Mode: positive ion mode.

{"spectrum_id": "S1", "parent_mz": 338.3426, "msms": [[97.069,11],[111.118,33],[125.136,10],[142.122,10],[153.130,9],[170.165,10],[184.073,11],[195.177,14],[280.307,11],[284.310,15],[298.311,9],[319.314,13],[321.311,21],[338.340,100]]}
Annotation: Low-mass fragments fit 111.118 C8H15+. RT = 708 s

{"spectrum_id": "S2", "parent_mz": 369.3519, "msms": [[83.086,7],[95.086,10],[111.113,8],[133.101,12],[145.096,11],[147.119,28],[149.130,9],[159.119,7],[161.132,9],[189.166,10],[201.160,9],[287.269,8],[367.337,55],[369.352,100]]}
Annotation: Composition C27H45+; not identified further. RT = 666 s

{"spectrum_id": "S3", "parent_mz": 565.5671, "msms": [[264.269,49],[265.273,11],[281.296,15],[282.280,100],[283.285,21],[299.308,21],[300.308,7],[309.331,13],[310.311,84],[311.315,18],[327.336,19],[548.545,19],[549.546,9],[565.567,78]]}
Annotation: [M+H]+ of C36H72N2O2; a weak lead is N-[2-(hexadecanoylamino)ethyl]octadecanamide, CCCCCCCCCCCCCCCCCC(=O)NCCNC(=O)CCCCCCCCCCCCCCC or something close to it. RT = 785 s.
Fragment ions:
565.567 C36H73N2O2+ precursor
548.545 C36H70NO2+ (loss of NH3)
310.311 C20H40NO+
299.308 C18H39N2O+
282.280 C18H36NO+
281.296 C18H37N2+
264.269 C18H34N+
Possible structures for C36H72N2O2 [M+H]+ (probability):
N-[2-(hexadecanoylamino)ethyl]octadecanamide, CCCCCCCCCCCCCCCCCC(=O)NCCNC(=O)CCCCCCCCCCCCCCC, p=53%
something else, p=47%

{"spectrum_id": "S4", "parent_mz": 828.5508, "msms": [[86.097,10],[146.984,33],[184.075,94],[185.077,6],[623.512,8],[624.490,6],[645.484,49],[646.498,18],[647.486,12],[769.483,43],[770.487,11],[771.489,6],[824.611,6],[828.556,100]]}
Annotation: Tentative composition C46H80NNaO8P+. RT = 713 s.
Fragment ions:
828.556 C46H80NNaO8P+ precursor
769.483 C43H71NaO8P+ (loss of C3H9N)
86.097 C5H12N+

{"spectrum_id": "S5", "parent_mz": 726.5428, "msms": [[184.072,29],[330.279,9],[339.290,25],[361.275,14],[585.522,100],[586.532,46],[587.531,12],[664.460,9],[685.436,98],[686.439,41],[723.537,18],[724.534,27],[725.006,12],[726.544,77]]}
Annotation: Tentative composition C41H77NO7P+. This scan alone may not settle the call. RT = 728 s

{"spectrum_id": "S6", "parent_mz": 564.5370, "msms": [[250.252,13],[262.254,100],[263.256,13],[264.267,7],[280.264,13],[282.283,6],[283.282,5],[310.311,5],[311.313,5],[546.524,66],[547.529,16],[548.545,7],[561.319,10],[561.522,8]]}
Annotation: Tentative composition C36H70NO3+. This spectrum alone may not be enough to confirm it. RT = 772 s

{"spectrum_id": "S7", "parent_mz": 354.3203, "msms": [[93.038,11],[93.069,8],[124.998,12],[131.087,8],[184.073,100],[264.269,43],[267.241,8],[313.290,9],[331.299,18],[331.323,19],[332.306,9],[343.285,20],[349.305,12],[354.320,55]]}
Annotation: Low-mass fragments fit 131.087 C10H11+. RT = 680 s

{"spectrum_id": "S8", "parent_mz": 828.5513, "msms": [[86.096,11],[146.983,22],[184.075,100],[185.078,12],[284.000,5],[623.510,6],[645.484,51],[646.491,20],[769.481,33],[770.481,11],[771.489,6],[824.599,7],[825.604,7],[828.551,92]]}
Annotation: Tentative composition C46H80NNaO8P+. Class: Glycerophospholipids. RT = 715 s.
Fragment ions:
828.551 C46H80NNaO8P+ precursor
770.481 C42H70NNaO8P+ (loss of C4H10)
769.481 C43H71NaO8P+ (loss of C3H9N)
146.983 C2H5NaO4P+
86.096 C5H12N+

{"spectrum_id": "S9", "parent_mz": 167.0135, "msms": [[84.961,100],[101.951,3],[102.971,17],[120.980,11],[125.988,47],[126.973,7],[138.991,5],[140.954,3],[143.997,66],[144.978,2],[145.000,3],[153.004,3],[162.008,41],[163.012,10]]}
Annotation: Reads as inorganic or metal-containing ion. RT = 801 s

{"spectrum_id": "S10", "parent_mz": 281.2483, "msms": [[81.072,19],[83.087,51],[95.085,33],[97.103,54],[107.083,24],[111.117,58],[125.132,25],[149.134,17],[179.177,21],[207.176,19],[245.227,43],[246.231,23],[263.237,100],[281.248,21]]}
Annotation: Composition C18H33O2+; not identified further. This scan alone may not settle the call. RT = 613 s

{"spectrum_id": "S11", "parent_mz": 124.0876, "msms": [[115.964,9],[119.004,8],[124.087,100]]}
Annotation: Tentative composition C6H10N3+. This scan alone may not settle the call. RT = 711 s

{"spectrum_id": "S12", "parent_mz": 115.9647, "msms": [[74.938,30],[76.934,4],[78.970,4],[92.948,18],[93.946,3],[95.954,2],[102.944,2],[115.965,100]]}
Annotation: Reads as inorganic or metal-containing ion. RT = 795 s

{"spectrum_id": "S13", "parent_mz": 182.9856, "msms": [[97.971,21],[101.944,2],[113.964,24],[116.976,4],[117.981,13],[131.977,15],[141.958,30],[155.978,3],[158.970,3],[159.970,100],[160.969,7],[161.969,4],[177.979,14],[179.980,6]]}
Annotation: Reads as inorganic or metal-containing ion. RT = 804 s

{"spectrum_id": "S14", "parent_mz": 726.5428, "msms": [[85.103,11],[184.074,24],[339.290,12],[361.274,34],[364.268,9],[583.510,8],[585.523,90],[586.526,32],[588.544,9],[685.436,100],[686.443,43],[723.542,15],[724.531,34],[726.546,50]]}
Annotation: Tentative composition C41H77NO7P+. RT = 727 s.
Fragment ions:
726.546 C41H77NO7P+ precursor
583.510 C39H67O3+ (loss of C2H10NO4P)
364.268 C25H34NO+
361.274 C23H37O3+
339.290 C21H39O3+
184.074 C5H15NO4P+
85.103 C6H13+

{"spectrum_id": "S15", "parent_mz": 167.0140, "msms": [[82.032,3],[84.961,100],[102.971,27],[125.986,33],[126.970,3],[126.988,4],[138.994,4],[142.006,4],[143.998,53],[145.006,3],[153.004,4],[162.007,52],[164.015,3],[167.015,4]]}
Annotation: Reads as inorganic or metal-containing ion. RT = 804 s

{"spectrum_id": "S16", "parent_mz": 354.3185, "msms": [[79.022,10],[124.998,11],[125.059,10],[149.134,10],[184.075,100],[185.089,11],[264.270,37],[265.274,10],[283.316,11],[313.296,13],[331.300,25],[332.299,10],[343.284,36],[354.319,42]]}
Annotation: Low-mass fragments fit 149.134 C11H17+. RT = 657 s

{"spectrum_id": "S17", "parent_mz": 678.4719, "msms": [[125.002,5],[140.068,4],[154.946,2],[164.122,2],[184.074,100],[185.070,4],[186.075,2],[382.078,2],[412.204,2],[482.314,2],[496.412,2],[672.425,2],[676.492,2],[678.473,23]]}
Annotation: C35H69NO9P+; most likely C35H68NO9P as [M+H]+. No structure assigned. Class: Glycerophospholipids. This scan alone may not settle the call. RT = 624 s.
Fragment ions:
678.473 C35H69NO9P+ precursor
184.074 C5H15NO4P+

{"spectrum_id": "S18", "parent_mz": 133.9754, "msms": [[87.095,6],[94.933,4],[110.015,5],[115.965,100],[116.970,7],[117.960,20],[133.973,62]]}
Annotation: Reads as inorganic or metal-containing ion. RT = 795 s

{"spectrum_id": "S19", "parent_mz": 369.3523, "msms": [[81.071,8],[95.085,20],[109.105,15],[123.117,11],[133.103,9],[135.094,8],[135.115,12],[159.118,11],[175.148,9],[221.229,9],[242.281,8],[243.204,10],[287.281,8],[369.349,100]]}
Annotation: Low-mass fragments fit 159.118 C12H15+, 123.117 C9H15+, 81.071 C6H9+. RT = 672 s

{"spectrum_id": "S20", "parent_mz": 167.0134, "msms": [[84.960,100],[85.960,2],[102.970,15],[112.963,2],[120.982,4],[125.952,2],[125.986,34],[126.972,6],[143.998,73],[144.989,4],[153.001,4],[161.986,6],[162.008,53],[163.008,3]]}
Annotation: Reads as inorganic or metal-containing ion. RT = 800 s

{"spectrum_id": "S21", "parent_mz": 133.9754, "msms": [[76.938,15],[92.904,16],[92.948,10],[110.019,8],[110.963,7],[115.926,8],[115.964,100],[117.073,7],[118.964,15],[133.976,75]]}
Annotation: Reads as inorganic or metal-containing ion. This scan alone may not settle the call. RT = 798 s

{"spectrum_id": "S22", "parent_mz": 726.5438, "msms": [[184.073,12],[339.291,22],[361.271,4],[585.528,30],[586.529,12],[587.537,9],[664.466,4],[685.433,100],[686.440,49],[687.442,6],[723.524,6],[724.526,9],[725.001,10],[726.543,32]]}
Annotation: Tentative composition C41H77NO7P+. This scan alone may not settle the call. Some main peaks are unassigned, so the spectrum may be mixed. RT = 735 s

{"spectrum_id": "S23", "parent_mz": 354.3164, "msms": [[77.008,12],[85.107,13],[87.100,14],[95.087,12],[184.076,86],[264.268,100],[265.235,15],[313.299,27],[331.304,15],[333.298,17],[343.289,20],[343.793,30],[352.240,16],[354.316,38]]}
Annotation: Low-mass fragments fit 95.087 C7H11+. RT = 655 s

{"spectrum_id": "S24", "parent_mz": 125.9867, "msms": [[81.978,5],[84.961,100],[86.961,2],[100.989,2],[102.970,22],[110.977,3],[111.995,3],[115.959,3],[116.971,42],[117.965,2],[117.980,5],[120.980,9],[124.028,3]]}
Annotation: Reads as inorganic or metal-containing ion. RT = 800 s

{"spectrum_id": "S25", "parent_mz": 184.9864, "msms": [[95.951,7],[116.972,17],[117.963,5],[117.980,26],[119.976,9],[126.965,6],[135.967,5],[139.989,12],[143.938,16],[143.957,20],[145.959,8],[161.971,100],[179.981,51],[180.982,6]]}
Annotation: Reads as inorganic or metal-containing ion. RT = 786 s

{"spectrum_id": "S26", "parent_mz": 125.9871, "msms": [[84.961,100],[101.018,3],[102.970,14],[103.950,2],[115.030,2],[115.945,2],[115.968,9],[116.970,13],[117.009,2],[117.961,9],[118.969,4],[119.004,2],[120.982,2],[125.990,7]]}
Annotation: Reads as inorganic or metal-containing ion. RT = 803 s

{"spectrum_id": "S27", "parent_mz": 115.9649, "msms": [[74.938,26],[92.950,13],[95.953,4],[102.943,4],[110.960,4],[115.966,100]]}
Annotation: Reads as inorganic or metal-containing ion. RT = 794 s

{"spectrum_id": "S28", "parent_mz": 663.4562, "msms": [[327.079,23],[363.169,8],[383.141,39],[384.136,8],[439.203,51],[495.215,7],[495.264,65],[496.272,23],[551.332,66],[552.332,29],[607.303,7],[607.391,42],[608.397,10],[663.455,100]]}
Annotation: Likely Tris(2,4-di-tert-butylphenyl)phosphate, CC(C)(C)c1ccc(OP(=O)(Oc2ccc(C(C)(C)C)cc2C(C)(C)C)Oc2ccc(C(C)(C)C)cc2C(C)(C)C)c(C(C)(C)C)c1 or a close isomer (C42H63O4P, [M+H]+). RT = 742 s.
Fragment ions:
663.455 C42H64O4P+ precursor
607.391 C38H56O4P+ (loss of C4H8)
551.332 C34H48O4P+ (loss of C8H16)
439.203 C26H32O4P+
383.141 C22H24O4P+
327.079 C18H16O4P+
Possible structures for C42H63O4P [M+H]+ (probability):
Tris(2,4-di-tert-butylphenyl)phosphate, CC(C)(C)c1ccc(OP(=O)(Oc2ccc(C(C)(C)C)cc2C(C)(C)C)Oc2ccc(C(C)(C)C)cc2C(C)(C)C)c(C(C)(C)C)c1, p=40%
something else, p=60%

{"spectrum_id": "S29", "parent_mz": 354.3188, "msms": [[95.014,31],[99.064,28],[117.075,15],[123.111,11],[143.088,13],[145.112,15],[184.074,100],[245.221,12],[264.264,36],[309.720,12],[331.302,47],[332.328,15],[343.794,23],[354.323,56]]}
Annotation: Low-mass fragments fit 95.014 C5H3O2+. RT = 664 s

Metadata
Source: Mus musculus
MS platform: maXis
Preparation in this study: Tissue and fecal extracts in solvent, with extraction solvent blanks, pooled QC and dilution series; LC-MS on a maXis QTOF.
Material: placenta
Treatment: saline control
Title: CalTech murine model autism study
